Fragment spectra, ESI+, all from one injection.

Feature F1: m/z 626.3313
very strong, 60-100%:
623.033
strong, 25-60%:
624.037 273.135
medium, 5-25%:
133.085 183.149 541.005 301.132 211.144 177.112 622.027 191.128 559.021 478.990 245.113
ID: Likely formula C31H43N7O7 ([M+H]+, ion C31H44N7O7+). Some main peaks are unassigned, so the spectrum may be mixed. RT 400 s.

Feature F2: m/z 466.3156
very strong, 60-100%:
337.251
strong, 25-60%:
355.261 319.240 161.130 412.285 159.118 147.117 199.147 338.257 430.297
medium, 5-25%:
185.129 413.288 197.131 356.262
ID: Composition C26H44NO6+; not identified further. This scan alone may not settle the call. RT 426 s.

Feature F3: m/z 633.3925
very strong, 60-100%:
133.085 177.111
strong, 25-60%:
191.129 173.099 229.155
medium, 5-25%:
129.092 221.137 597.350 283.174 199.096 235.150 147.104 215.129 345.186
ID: Small ions: 129.092 C7H13O2+. RT 407 s.

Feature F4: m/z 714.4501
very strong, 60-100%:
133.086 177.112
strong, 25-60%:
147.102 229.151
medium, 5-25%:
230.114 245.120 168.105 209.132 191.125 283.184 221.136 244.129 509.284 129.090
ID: Small ions: 147.102 C7H15O3+. RT 402 s.

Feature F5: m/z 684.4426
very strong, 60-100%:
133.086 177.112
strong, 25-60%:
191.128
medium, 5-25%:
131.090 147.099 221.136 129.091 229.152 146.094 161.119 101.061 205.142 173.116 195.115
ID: Small ions: 133.086 C6H13O3+, 129.091 C7H13O2+. Often a marker: 133.086 (polyethylene glycol unit); isomers are possible. RT 430 s.

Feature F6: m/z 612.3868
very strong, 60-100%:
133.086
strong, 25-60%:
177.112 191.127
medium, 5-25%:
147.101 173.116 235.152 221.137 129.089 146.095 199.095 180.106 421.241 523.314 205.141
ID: Small ions: 133.086 C6H13O3+. Often a marker: 133.086 (polyethylene glycol unit); isomers are possible. RT 425 s.

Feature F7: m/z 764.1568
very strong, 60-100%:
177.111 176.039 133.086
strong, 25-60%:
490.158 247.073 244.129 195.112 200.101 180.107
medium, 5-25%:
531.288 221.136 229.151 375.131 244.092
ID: Small ions: 133.086 C6H13O3+. Often a marker: 133.086 (polyethylene glycol unit); isomers are possible. RT 402 s.

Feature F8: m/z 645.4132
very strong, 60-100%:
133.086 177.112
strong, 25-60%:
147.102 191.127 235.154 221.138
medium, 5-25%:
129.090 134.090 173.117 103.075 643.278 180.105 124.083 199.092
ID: Small ions: 147.102 C7H15O3+. RT 413 s.

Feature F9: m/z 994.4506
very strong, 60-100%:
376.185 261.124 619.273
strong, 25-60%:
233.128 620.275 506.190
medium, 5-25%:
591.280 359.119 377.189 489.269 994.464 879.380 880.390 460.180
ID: Best ion formula, uncertain: C47H64N9O15+. (p = 0.61). RT 406 s.
Annotated peaks: 261.124 C14H17N2O3+; 879.380 C43H55N6O14+; 994.464 C47H64N9O15+ precursor

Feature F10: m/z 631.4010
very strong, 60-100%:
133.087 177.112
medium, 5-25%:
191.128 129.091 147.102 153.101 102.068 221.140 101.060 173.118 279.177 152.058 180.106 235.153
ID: Small ions: 173.118 C9H17O3+, 147.102 C7H15O3+, 133.087 C6H13O3+, 129.091 C7H13O2+, 101.060 C5H9O2+. Often a marker: 133.087 (polyethylene glycol unit); isomers are possible. RT 415 s.

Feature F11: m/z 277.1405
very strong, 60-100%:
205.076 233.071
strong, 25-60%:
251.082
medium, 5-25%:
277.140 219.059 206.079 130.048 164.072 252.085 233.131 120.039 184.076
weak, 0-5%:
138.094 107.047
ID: Composition C14H22NaO4+; not identified further. Another ion of the same compound would help confirm this. Some main peaks are unassigned, so the spectrum may be mixed. RT 430 s.

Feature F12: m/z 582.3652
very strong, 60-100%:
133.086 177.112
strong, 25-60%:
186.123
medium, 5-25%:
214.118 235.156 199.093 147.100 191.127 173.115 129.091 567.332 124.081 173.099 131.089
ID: Best ion formula, uncertain: C31H52NO9+. This scan alone may not settle the call. (p = 0.73). RT 410 s.
Annotated peaks: 129.091 C7H13O2+; 191.127 C9H19O4+; 235.156 C14H21NO2+•

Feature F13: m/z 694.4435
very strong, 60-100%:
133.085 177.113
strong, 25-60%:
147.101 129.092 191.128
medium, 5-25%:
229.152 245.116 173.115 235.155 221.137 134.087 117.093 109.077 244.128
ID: Small ions: 109.077 C6H9N2+. RT 422 s.

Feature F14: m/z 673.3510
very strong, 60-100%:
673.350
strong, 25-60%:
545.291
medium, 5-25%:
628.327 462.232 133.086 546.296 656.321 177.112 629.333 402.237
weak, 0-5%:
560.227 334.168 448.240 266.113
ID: Likely formula C31H50N6O9 ([M+Na]+, ion C31H50N6NaO9+). (p = 0.75). RT 416 s.
Annotated peaks: 266.113 C12H16N3O4+; 462.232 C20H33N5NaO6+; 673.350 C31H50N6NaO9+ precursor

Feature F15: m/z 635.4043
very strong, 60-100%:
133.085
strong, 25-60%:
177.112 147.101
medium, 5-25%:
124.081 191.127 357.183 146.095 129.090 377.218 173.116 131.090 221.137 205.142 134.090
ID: Unassigned. RT 425 s.

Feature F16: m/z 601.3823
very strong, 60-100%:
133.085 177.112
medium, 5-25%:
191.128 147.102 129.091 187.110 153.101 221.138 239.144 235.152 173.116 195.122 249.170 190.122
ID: Small ions: 147.102 C7H15O3+, 129.091 C7H13O2+. RT 417 s.

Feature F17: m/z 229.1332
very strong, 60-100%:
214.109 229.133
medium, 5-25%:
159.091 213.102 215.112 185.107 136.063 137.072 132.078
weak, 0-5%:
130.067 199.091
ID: Likely formula C14H16N2O ([M+H]+, ion C14H17N2O+). This spectrum alone may not be enough to confirm it. (p = 0.70). RT 408 s.
Candidates for C14H16N2O [M+H]+, with the chance of each: Aureusimine B, CC(C)c1ncc(Cc2ccccc2)[nH]c1=O (0.50); other (0.50)
Annotated peaks: 137.072 C7H9N2O+ (loss of C7H8); 185.107 C12H13N2+ (loss of C2H4O); 213.102 C13H13N2O+ (loss of CH4); 214.109 C13H14N2O+•; 229.133 C14H17N2O+ precursor

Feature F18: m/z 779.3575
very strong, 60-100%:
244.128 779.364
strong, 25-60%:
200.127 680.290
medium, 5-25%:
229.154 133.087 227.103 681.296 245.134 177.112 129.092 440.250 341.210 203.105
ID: Best ion formula, uncertain: C37H52N6NaO11+. Another ion of the same compound would help confirm this. (p = 0.73). RT 413 s.
Annotated peaks: 129.092 C7H13O2+; 229.154 C11H21N2O3+; 779.364 C37H52N6NaO11+ precursor

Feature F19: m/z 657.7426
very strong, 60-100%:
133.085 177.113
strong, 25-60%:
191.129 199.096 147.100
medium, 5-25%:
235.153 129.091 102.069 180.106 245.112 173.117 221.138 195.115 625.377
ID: Small ions: 129.091 C7H13O2+. RT 423 s.

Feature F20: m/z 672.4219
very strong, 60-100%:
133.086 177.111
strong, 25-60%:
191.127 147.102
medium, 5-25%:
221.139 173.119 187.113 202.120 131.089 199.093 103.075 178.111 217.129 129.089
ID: Small ions: 147.102 C7H15O3+, 133.086 C6H13O3+. Often a marker: 133.086 (polyethylene glycol unit); isomers are possible. RT 421 s.

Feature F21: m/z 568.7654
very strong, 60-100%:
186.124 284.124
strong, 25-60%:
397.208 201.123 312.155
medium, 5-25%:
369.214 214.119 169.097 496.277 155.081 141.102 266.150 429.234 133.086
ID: Small ions: 141.102 C7H13N2O+, 133.086 C6H13O3+. RT 401 s.

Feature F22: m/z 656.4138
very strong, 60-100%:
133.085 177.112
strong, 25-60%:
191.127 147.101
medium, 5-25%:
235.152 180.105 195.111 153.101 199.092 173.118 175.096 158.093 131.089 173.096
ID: Small ions: 173.118 C9H17O3+. RT 423 s.

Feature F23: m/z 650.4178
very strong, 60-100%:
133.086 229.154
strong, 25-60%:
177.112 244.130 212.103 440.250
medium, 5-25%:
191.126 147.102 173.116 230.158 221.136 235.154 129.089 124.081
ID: Small ions: 147.102 C7H15O3+. RT 421 s.

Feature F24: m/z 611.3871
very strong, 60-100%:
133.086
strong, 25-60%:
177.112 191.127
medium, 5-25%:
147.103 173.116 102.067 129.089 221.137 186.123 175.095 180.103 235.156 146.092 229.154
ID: Small ions: 146.092 C5H12N3O2+, 133.086 C6H13O3+. Often a marker: 133.086 (polyethylene glycol unit); isomers are possible. RT 407 s.

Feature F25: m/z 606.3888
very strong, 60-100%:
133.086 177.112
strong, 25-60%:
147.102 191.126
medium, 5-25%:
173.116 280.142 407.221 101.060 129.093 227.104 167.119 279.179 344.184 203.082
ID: Small ions: 167.119 C9H15N2O+, 147.102 C7H15O3+, 133.086 C6H13O3+, 101.060 C5H9O2+. Often a marker: 133.086 (polyethylene glycol unit); isomers are possible. RT 426 s.

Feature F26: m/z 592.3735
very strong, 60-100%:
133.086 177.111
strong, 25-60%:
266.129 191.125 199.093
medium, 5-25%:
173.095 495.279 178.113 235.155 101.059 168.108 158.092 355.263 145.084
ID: Small ions: 158.092 C6H12N3O2+, 133.086 C6H13O3+. Often a marker: 133.086 (polyethylene glycol unit); isomers are possible. RT 418 s.

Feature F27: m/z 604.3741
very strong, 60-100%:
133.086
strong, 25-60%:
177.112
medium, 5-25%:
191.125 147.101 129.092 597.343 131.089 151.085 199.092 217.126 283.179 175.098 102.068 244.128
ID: Small ions: 133.086 C6H13O3+, 129.092 C7H13O2+. Often a marker: 133.086 (polyethylene glycol unit); isomers are possible. RT 408 s.

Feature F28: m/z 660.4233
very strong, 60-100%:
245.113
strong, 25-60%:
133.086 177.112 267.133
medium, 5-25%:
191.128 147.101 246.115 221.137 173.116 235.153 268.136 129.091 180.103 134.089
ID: Small ions: 133.086 C6H13O3+, 129.091 C7H13O2+. Often a marker: 133.086 (polyethylene glycol unit); isomers are possible. RT 413 s.

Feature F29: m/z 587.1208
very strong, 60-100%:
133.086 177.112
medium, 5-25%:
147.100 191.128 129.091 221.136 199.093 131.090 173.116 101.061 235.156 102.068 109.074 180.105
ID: Small ions: 133.086 C6H13O3+, 129.091 C7H13O2+. Often a marker: 133.086 (polyethylene glycol unit); isomers are possible. RT 417 s.

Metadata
Organism: Staphylococcus aureus
Mass spectrometer: maXis
Method: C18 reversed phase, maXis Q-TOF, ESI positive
Material: culture XAD16 extract
Extract: methanol-water (4:1)
Treatment: monoculture
Strain: JE2
Medium: BHI with XAD16
Setting: anaerobic
Title: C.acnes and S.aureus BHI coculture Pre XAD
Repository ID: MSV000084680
